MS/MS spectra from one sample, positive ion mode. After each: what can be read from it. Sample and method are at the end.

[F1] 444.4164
95.0865 = 11 C7H11+ | 109.1011 = 23 C8H13+ | 123.1168 = 10 C9H15+ | 135.1162 = 13 C10H15+ | 149.1321 = 22 C11H17+ | 163.1479 = 11 C12H19+ | 189.1626 = 8 C14H21+ | 191.1783 = 59 C14H23+ | 192.1825 = 8 | 203.1774 = 18 C15H23+ | 205.1940 = 32 C15H25+ | 206.1969 = 8 | 217.1942 = 15 C16H25+ | 219.2090 = 15 C16H27+ | 299.2697 = 5 C22H35+ | 409.3824 = 100 C30H49+ loss of H2O + NH3 | 410.3840 = 31 | 425.3780 = 15 | 426.3777 = 9 | 427.3916 = 15 C30H51O+ loss of NH3 | 428.3941 = 8 | 429.4057 = 7
-> Ion C30H54NO+, likely [M+NH4]+ of C30H50O; structure open. It comes off at 16.6 min.
Candidates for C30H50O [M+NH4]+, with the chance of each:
beta-amyrin, CC1(C)CCC2(C)CCC3(C)C(=CCC4C5(C)CCC(O)C(C)(C)C5CCC43C)C2C1 (0.22)
CC(C)C1=C2CCC3(C)C(CCC4C5(C)CCC(O)C(C)(C)C5CCC43C)C2(C)CC1 (0.04)
not listed (0.74)

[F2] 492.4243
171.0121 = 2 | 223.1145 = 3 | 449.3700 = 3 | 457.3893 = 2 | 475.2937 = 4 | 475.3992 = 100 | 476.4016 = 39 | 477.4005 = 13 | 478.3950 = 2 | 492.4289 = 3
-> Mass differences fit NH3 to 475.3992. Tentative formulas, best first: C27H58NO6+ 0.82; C31H58NOS+ 0.13. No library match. It comes off at 16.5 min.

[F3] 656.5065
151.0750 = 3 | 179.0693 = 4 C10H11O3+ | 197.0794 = 6 C10H13O4+ | 207.0641 = 3 | 225.0757 = 100 C11H13O5+ | 226.0783 = 12 | 337.1999 = 7 C19H29O5+ | 355.2105 = 4 | 467.3370 = 20 C27H47O6+ | 468.3399 = 7
-> Ion C37H70NO8+, likely [M+NH4]+ of C37H66O8; structure open. A better scan would help confirm this. It comes off at 16.7 min.

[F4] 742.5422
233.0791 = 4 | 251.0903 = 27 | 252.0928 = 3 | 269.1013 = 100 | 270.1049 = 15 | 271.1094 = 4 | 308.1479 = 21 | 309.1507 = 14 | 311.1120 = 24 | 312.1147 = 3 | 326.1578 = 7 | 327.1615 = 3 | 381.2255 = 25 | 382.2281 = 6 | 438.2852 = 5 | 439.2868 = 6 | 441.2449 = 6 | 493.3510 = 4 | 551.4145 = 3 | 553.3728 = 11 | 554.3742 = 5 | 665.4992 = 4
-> Tentative composition C41H77NO8P+. A better scan would help confirm this. It comes off at 16.6 min.

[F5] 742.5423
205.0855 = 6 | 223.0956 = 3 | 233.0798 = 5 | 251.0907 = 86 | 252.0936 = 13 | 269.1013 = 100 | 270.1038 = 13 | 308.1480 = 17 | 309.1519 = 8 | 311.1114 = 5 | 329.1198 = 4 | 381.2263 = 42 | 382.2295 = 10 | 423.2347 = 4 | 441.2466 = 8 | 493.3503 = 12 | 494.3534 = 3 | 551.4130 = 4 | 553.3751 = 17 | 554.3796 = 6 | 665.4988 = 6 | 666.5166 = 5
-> Tentative composition C41H77NO8P+. A better scan would help confirm this. It comes off at 16.4 min.

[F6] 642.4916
163.0742 = 7 C10H11O2+ | 181.0488 = 19 C9H9O4+ | 193.0488 = 19 C10H9O4+ | 195.0641 = 9 C10H11O4+ | 207.0642 = 5 C11H11O4+ | 209.0797 = 11 C11H13O4+ | 211.0591 = 35 C10H11O5+ | 213.0749 = 100 C10H13O5+ | 214.0782 = 6 | 231.0853 = 34 C10H15O6+ | 235.0589 = 7 C12H11O5+ | 253.0699 = 95 C12H13O6+ | 254.0726 = 13 | 271.0798 = 11 C12H15O7+ | 309.1316 = 26 C16H21O6+ | 310.1366 = 5 | 327.1428 = 32 C16H23O7+ | 343.2097 = 24 C18H31O6+ | 383.2054 = 14 | 439.2683 = 14 | 455.3351 = 14 C26H47O6+ | 495.3312 = 6
-> Ion C36H68NO8+, likely [M+NH4]+ of C36H64O8; structure open. It comes off at 16.4 min.

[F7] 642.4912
165.0532 = 7 C9H9O3+ | 193.0480 = 15 C10H9O4+ | 211.0590 = 100 C10H11O5+ | 212.0650 = 12 | 213.0739 = 16 C10H13O5+ | 222.1102 = 6 C12H16NO3+ | 229.0708 = 43 C10H13O6+ | 235.0570 = 6 C12H11O5+ | 250.1055 = 10 C13H16NO4+ | 253.0695 = 58 C12H13O6+ | 268.1151 = 26 | 269.1198 = 13 | 309.1326 = 21 C16H21O6+ | 310.1378 = 6 | 323.1847 = 11 C18H27O5+ | 325.1981 = 5 | 327.1439 = 6 C16H23O7+ | 341.1934 = 24 | 383.2030 = 10 | 439.2763 = 6 | 453.3196 = 21 C26H45O6+ | 454.3285 = 6
-> Ion C36H68NO8+, likely [M+NH4]+ of C36H64O8; structure open. It comes off at 16.6 min.

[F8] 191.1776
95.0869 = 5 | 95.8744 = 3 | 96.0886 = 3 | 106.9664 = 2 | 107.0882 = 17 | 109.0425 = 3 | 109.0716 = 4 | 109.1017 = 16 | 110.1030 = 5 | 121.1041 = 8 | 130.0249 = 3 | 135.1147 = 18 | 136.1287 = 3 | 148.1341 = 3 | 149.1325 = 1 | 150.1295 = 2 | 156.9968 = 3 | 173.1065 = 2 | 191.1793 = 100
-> The ion is C14H23+. A better scan would help confirm this. It comes off at 16.6 min.

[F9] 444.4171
95.0868 = 15 C7H11+ | 109.1018 = 23 C8H13+ | 121.1017 = 9 C9H13+ | 123.1157 = 16 C9H15+ | 135.1152 = 11 C10H15+ | 137.1327 = 9 C10H17+ | 149.1318 = 24 C11H17+ | 163.1472 = 20 C12H19+ | 177.1638 = 8 C13H21+ | 189.1647 = 6 C14H21+ | 191.1787 = 73 C14H23+ | 192.1827 = 12 | 203.1780 = 17 C15H23+ | 205.1940 = 35 C15H25+ | 217.1938 = 18 C16H25+ | 219.2105 = 17 C16H27+ | 409.3815 = 100 C30H49+ loss of H2O + NH3 | 410.3864 = 38 | 425.3761 = 27 | 426.3763 = 12 | 427.3915 = 24 C30H51O+ loss of NH3 | 428.3954 = 6
-> Ion C30H54NO+, likely [M+NH4]+ of C30H50O; structure open. It comes off at 16.5 min.

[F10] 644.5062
149.0593 = 4 | 167.0697 = 4 | 193.0487 = 5 C10H9O4+ | 195.0643 = 8 C10H11O4+ | 211.0592 = 29 C10H11O5+ | 212.0614 = 5 | 213.0753 = 100 C10H13O5+ | 214.0779 = 12 | 231.0858 = 33 C10H15O6+ | 232.0895 = 4 | 253.0687 = 5 C12H13O6+ | 271.0800 = 3 | 325.1992 = 3 | 343.2103 = 24 C18H31O6+ | 344.2136 = 5 | 383.2057 = 3 | 455.3359 = 13 C26H47O6+ | 456.3412 = 4 | 567.4614 = 3
-> Ion C36H70NO8+, likely [M+NH4]+ of C36H66O8; structure open. It comes off at 16.5 min.

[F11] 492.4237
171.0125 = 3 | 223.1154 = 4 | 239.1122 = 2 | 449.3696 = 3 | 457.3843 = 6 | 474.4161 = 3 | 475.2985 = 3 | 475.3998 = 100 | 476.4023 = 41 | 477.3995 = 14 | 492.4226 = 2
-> Mass differences fit NH3 to 475.3998. Tentative formulas, best first: C27H58NO6+ 0.77; C31H58NOS+ 0.13. Under C27H58NO6+: peaks explained: 475.3998 C27H55O6+, 457.3843 C27H53O5+, 223.1154 C9H19O6+. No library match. It comes off at 16.5 min.

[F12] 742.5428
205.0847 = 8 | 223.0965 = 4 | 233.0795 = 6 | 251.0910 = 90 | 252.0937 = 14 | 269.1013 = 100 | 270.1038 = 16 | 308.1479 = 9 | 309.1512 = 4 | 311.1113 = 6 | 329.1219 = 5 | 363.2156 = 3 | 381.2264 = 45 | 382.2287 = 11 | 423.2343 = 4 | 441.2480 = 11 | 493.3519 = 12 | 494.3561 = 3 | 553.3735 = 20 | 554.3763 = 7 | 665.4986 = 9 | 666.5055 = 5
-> Tentative composition C41H77NO8P+. A better scan would help confirm this. It comes off at 16.4 min.

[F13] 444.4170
95.0871 = 5 C7H11+ | 109.1015 = 10 C8H13+ | 123.1168 = 8 C9H15+ | 135.1159 = 6 C10H15+ | 137.1325 = 5 C10H17+ | 149.1318 = 17 C11H17+ | 163.1470 = 6 C12H19+ | 189.1640 = 6 C14H21+ | 191.1785 = 56 C14H23+ | 192.1814 = 7 | 203.1789 = 16 C15H23+ | 205.1939 = 28 C15H25+ | 206.1969 = 4 | 217.1955 = 12 C16H25+ | 219.2095 = 12 C16H27+ | 299.2735 = 4 C22H35+ | 409.3828 = 100 C30H49+ loss of H2O + NH3 | 410.3860 = 34 | 411.3919 = 5 | 425.3762 = 5 | 427.3928 = 17 C30H51O+ loss of NH3 | 428.3968 = 4
-> Ion C30H54NO+, likely [M+NH4]+ of C30H50O; structure open. It comes off at 16.6 min.
Candidates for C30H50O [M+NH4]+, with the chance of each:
beta-amyrin, CC1(C)CCC2(C)CCC3(C)C(=CCC4C5(C)CCC(O)C(C)(C)C5CCC43C)C2C1 (0.22)
CC(C)C1=C2CCC3(C)C(CCC4C5(C)CCC(O)C(C)(C)C5CCC43C)C2(C)CC1 (0.04)
not listed (0.74)

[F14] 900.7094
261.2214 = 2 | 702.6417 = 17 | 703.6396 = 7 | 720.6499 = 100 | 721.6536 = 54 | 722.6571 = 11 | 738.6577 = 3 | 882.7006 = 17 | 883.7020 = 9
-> Mass differences fit H2O to 882.7006, C6H12O6 to 720.6499. No confident formula. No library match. It comes off at 16.4 min.

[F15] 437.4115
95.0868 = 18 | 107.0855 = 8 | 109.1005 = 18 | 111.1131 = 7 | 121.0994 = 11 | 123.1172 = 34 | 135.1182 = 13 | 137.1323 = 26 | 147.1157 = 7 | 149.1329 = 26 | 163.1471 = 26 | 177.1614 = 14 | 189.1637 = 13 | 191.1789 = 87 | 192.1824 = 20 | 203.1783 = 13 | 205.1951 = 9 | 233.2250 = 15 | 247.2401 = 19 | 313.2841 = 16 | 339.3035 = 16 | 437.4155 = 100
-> Fragments with one fitting formula: 149.1329 C11H17+, 135.1182 C10H15+, 123.1172 C9H15+, 95.0868 C7H11+. Tentative formulas, best first: C32H53+ 0.40; C27H53N2O2+ 0.13. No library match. It comes off at 16.3 min.

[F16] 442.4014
95.0878 = 11 | 109.1014 = 24 C8H13+ | 137.1308 = 12 C10H17+ | 149.1325 = 13 C11H17+ | 163.1461 = 16 C12H19+ | 177.1620 = 60 C13H21+ | 189.1629 = 23 C14H21+ | 191.1783 = 26 C14H23+ | 195.1735 = 23 C13H23O+ | 203.1773 = 31 C15H23+ | 205.1918 = 12 | 217.1941 = 18 C16H25+ | 219.2095 = 13 C16H27+ | 221.1884 = 13 C15H25O+ | 257.2278 = 9 C19H29+ | 407.3687 = 60 C30H47+ loss of H2O + NH3 | 408.3682 = 21 | 409.3801 = 51 | 410.3810 = 9 | 425.3770 = 100 C30H49O+ loss of NH3 | 426.3803 = 35 | 427.3879 = 32
-> Tentative composition C30H52NO+. This ion alone may not settle the call. It comes off at 16.3 min.

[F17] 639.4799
135.0812 = 3 | 151.0764 = 5 C9H11O2+ | 179.0666 = 6 | 191.1805 = 3 | 193.0490 = 8 C10H9O4+ | 197.0783 = 7 C10H13O4+ | 207.0690 = 4 | 211.0596 = 63 C10H11O5+ | 225.0744 = 100 C11H13O5+ | 226.0770 = 6 | 229.0699 = 36 C10H13O6+ | 253.0693 = 14 C12H13O6+ | 309.1280 = 3 | 323.1862 = 7 C18H27O5+ | 327.1463 = 4 C16H23O7+ | 341.1941 = 10 C18H29O6+ | 409.3817 = 7 | 453.3151 = 7 C26H45O6+ | 467.3375 = 4 | 602.4849 = 7 | 603.4858 = 5 | 604.4789 = 3
-> Tentative composition C37H67O8+. This ion alone may not settle the call. It comes off at 16.7 min.

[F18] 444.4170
95.0866 = 6 C7H11+ | 109.1021 = 11 C8H13+ | 121.1002 = 3 | 123.1167 = 5 C9H15+ | 135.1165 = 6 C10H15+ | 137.1326 = 3 | 149.1318 = 14 C11H17+ | 163.1465 = 8 C12H19+ | 189.1612 = 4 C14H21+ | 191.1787 = 52 C14H23+ | 192.1813 = 7 | 203.1789 = 13 C15H23+ | 205.1946 = 30 C15H25+ | 206.1971 = 5 | 217.1929 = 14 C16H25+ | 219.2096 = 10 C16H27+ | 299.2751 = 3 | 409.3818 = 100 C30H49+ loss of H2O + NH3 | 410.3844 = 29 | 411.3888 = 4 | 427.3931 = 15 C30H51O+ loss of NH3 | 428.3978 = 4
-> Ion C30H54NO+, likely [M+NH4]+ of C30H50O; structure open. It comes off at 16.6 min.
Candidates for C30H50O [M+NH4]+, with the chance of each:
beta-amyrin, CC1(C)CCC2(C)CCC3(C)C(=CCC4C5(C)CCC(O)C(C)(C)C5CCC43C)C2C1 (0.22)
CC(C)C1=C2CCC3(C)C(CCC4C5(C)CCC(O)C(C)(C)C5CCC43C)C2(C)CC1 (0.04)
not listed (0.74)

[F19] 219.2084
81.0488 = 6 | 81.0684 = 4 C6H9+ | 83.0400 = 5 | 93.0710 = 4 C7H9+ | 95.0859 = 20 C7H11+ | 95.1052 = 4 | 95.8588 = 5 | 107.0855 = 25 C8H11+ | 109.1014 = 30 C8H13+ | 121.1052 = 14 | 123.1165 = 26 C9H15+ loss of C7H12 | 131.0855 = 5 | 135.1189 = 17 | 136.1171 = 5 | 139.1510 = 4 | 149.1331 = 47 C11H17+ loss of C5H10 | 151.1517 = 4 | 156.0368 = 4 | 163.1476 = 49 C12H19+ loss of C4H8 | 202.0986 = 8 | 203.8992 = 5 | 219.2111 = 100 precursor
-> The ion is C16H27+. A better scan would help confirm this. It comes off at 16.4 min.

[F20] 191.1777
77.0986 = 1 | 93.0706 = 14 C7H9+ loss of C7H14 | 95.0888 = 5 | 97.1006 = 2 C7H13+ loss of C7H10 | 109.0446 = 2 | 109.1019 = 16 C8H13+ loss of C6H10 | 110.1052 = 7 | 111.9679 = 3 | 121.0991 = 21 C9H13+ loss of C5H10 | 123.1152 = 2 C9H15+ loss of C5H8 | 135.1186 = 8 | 149.1289 = 6 | 150.0929 = 2 | 153.1452 = 3 | 173.1274 = 3 | 174.0677 = 2 | 191.1795 = 100 precursor
-> Tentative composition C14H23+. A better scan would help confirm this. It comes off at 16.6 min.

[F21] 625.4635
109.1003 = 6 C8H13+ | 137.1329 = 7 C10H17+ | 149.1290 = 8 | 163.0729 = 8 | 177.1622 = 25 C13H21+ | 181.0494 = 13 C9H9O4+ | 191.1785 = 12 C14H23+ | 203.1798 = 11 C15H23+ | 205.1917 = 14 | 209.0793 = 9 C11H13O4+ | 213.0744 = 17 C10H13O5+ | 217.1916 = 6 | 231.2097 = 14 C17H27+ | 235.0607 = 8 C12H11O5+ | 253.0682 = 46 C12H13O6+ | 254.0720 = 6 | 259.2374 = 9 | 309.1335 = 23 C16H21O6+ | 327.1429 = 7 C16H23O7+ | 371.0975 = 5 | 409.3823 = 100 | 410.3834 = 27
-> Tentative composition C36H65O8+. This ion alone may not settle the call. It comes off at 16.3 min.

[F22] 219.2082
79.0560 = 10 C6H7+ | 90.0036 = 5 | 93.0783 = 8 | 95.0851 = 20 C7H11+ | 97.1025 = 5 C7H13+ | 107.0843 = 25 C8H11+ | 109.1008 = 41 C8H13+ | 117.0707 = 7 | 121.0988 = 15 | 123.1155 = 24 C9H15+ loss of C7H12 | 127.1128 = 4 | 133.0983 = 4 | 135.1165 = 31 C10H15+ loss of C6H12 | 137.1418 = 4 | 149.1335 = 29 C11H17+ loss of C5H10 | 163.1075 = 4 | 163.1466 = 49 C12H19+ loss of C4H8 | 164.1525 = 9 | 177.1597 = 7 | 201.1668 = 6 | 202.0922 = 4 | 219.2095 = 100 precursor
-> The ion is C16H27+. A better scan would help confirm this. It comes off at 16.5 min.

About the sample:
Sample origin: Euphorbia fiherenensis
Instrument: Maxis II q-TOF
Preparation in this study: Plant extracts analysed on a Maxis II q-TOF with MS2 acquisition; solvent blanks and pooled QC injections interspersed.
Sample: material: trunk
Title: Various plant parts
Keywords: Euphorbia, LC-MS
